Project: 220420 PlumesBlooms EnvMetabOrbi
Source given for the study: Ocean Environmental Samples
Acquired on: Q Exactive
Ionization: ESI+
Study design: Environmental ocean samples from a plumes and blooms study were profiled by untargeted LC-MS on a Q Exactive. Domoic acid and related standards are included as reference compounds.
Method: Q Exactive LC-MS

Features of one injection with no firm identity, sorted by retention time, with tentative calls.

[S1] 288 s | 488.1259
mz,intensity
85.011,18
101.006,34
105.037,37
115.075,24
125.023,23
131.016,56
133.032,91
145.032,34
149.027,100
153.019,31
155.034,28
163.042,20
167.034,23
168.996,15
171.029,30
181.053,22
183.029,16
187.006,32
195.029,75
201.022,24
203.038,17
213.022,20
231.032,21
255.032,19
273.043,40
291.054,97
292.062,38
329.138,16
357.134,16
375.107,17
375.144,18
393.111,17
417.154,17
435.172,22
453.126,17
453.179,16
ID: Small ions: 171.029 C7H7O5+, 155.034 C7H7O4+, 125.023 C6H5O3+, 115.075 C6H11O2+. Tentative formulas, best first: C17H30NO11S2+ (score 0.13, explains 96%).

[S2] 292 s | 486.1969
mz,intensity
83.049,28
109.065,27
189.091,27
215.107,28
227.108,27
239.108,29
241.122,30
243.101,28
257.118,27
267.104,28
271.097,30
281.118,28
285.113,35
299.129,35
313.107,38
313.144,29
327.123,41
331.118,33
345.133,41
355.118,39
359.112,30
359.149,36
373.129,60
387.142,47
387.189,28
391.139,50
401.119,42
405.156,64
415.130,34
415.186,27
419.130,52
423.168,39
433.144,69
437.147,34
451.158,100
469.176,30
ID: Peaks explained: 405.156 C21H25O8+, 391.139 C20H23O8+, 373.129 C20H21O7+, 327.123 C19H19O5+. The ion is C22H32NO11+.

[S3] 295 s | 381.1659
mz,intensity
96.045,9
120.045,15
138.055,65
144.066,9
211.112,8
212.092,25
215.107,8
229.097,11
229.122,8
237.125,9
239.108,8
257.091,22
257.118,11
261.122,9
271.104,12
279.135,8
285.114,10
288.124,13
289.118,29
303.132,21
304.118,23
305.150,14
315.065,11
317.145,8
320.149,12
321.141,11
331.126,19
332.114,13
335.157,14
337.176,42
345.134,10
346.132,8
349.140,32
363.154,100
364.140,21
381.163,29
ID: Losses from the precursor: NH3 to 364.140, CH4O to 349.140, CO2 to 337.176. Main product ions: 349.140 C17H21N2O6+, 337.176 C17H25N2O5+, 304.118 C16H18NO5+, 289.118 C15H17N2O4+, 212.092 C10H14NO4+, 138.055 C7H8NO2+. Likely formula C18H24N2O7 ([M+H]+, ion C18H25N2O7+).

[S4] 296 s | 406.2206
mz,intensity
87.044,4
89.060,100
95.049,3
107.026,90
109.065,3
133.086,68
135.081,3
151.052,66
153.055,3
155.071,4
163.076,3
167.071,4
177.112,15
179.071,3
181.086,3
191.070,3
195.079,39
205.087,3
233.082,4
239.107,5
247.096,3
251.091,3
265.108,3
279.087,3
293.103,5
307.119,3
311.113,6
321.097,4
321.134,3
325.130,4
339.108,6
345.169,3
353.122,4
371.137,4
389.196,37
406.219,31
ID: Assigned ions: 133.086 C6H13O3+, 107.026 C4H8ClO+, 89.060 C4H9O2+. [M+NH4]+ of C16H33ClO8; best candidate, uncertain: OCCOCCOCCOCCOCCOCCOCCOCCCl. Likely class: Organooxygen compounds.
Possible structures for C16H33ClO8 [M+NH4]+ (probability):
  67% OCCOCCOCCOCCOCCOCCOCCOCCCl
  33% none of these

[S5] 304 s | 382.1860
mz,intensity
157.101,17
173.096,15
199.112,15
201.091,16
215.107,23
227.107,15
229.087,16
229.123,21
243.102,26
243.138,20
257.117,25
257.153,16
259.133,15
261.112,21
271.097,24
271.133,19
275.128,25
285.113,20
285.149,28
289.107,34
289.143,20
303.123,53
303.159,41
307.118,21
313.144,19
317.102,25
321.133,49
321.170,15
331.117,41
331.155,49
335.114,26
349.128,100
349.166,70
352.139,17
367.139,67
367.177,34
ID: Peaks explained: 321.133 C17H21O6+, 303.159 C18H23O4+, 303.123 C17H19O5+. Ion formula probably C19H28NO7+.

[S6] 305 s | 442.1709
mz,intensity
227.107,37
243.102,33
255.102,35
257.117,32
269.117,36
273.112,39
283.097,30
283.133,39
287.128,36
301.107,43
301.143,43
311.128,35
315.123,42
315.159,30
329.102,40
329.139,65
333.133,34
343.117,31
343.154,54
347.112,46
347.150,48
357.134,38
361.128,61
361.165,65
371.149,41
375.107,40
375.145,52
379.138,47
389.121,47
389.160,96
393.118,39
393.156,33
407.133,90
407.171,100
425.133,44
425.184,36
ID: Main product ions: 361.128 C19H21O7+, 329.139 C19H21O5+. Likely formula C20H24O10 ([M+NH4]+, ion C20H28NO10+).

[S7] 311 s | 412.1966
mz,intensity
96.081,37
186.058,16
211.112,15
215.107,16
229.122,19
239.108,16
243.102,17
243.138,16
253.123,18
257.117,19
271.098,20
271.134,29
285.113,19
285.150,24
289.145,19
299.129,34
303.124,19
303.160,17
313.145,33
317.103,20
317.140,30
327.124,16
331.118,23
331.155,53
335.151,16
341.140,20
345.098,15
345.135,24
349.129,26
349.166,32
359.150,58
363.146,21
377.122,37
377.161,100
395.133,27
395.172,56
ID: Peaks explained: 359.150 C20H23O6+, 331.155 C19H23O5+, 313.145 C19H21O4+, 299.129 C18H19O4+. The ion is C20H30NO8+.

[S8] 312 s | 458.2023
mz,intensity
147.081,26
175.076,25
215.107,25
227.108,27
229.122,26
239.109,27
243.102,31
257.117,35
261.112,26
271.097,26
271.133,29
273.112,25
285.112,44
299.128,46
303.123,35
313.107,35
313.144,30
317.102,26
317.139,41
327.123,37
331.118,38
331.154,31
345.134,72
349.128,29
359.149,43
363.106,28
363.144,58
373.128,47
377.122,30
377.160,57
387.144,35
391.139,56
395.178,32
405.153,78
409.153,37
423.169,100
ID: Fragments: 391.139 C20H23O8+, 377.160 C20H25O7+, 373.128 C20H21O7+, 363.144 C19H23O7+, 345.134 C19H21O6+, 299.128 C18H19O4+. Likely formula C21H28O10 ([M+NH4]+, ion C21H32NO10+).

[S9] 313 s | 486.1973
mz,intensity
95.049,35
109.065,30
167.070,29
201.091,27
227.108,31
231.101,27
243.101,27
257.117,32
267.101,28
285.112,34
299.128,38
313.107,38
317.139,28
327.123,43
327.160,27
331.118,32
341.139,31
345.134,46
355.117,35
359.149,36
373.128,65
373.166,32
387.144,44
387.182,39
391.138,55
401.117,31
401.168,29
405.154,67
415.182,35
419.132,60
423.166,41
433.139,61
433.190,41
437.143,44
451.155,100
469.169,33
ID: Peaks explained: 405.154 C21H25O8+, 387.144 C21H23O7+, 373.128 C20H21O7+, 345.134 C19H21O6+. The ion is C22H32NO11+.

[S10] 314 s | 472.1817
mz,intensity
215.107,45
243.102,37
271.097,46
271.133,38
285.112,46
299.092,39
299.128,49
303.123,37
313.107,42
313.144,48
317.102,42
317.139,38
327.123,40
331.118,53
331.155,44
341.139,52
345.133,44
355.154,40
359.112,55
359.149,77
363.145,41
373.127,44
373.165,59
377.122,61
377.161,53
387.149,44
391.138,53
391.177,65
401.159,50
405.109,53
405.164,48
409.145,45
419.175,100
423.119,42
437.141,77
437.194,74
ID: Peaks explained: 377.122 C19H21O8+, 359.149 C20H23O6+, 359.112 C19H19O7+, 341.139 C20H21O5+, 331.118 C18H19O6+, 299.128 C18H19O4+. The ion is C21H30NO11+.

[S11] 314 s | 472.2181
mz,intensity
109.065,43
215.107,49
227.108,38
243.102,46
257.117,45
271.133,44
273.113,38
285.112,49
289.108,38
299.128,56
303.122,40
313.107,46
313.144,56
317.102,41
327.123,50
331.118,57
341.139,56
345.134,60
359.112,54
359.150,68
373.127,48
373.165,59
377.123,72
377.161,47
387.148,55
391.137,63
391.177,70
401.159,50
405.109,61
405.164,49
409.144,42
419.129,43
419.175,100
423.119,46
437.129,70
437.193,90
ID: Peaks explained: 377.123 C19H21O8+, 359.150 C20H23O6+, 345.134 C19H21O6+. The ion is C22H34NO10+.

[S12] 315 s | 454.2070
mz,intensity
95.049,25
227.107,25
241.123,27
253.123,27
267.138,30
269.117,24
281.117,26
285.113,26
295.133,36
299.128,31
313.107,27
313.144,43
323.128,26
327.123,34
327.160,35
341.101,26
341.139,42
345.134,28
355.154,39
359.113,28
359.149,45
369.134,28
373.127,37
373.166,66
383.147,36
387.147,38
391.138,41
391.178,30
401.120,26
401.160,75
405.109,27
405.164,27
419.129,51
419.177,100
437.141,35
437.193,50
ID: Fragments: 401.160 C22H25O7+, 373.166 C21H25O6+, 359.149 C20H23O6+. Likely formula C22H28O9 ([M+NH4]+, ion C22H32NO9+).

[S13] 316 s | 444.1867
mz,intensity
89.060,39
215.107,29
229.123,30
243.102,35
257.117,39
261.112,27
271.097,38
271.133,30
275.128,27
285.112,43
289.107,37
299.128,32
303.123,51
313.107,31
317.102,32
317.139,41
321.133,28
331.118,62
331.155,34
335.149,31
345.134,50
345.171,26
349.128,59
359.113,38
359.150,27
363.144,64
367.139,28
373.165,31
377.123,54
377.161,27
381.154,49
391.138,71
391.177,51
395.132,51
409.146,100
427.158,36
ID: Fragments: 377.123 C19H21O8+, 363.144 C19H23O7+, 349.128 C18H21O7+, 331.118 C18H19O6+. Likely formula C20H26O10 ([M+NH4]+, ion C20H30NO10+).

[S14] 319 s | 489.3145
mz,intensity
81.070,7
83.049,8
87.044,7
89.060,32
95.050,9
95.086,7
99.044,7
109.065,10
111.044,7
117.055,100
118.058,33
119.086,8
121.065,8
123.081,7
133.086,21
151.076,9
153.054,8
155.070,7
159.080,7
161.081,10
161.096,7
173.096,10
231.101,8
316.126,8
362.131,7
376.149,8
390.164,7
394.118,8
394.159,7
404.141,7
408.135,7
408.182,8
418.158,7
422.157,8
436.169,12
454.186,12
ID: Small ions: 173.096 C12H13O+, 133.086 C6H13O3+, 117.055 C5H9O3+, 109.065 C7H9O+, 89.060 C4H9O2+. Often a marker: 133.086 (polyethylene glycol unit), 89.060 (polyethylene glycol unit); isomers are possible.

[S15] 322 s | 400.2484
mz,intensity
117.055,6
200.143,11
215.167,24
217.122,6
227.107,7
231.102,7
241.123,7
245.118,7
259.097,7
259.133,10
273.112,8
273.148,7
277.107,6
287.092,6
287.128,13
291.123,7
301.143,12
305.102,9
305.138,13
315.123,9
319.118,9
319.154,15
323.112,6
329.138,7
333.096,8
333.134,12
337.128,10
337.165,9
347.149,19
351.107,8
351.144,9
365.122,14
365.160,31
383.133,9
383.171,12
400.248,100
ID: Main product ions: 301.143 C18H21O4+, 287.128 C17H19O4+, 273.148 C17H21O3+, 273.112 C16H17O4+, 259.133 C16H19O3+, 200.143 C14H18N+. Ion formula probably C24H34NO4+.
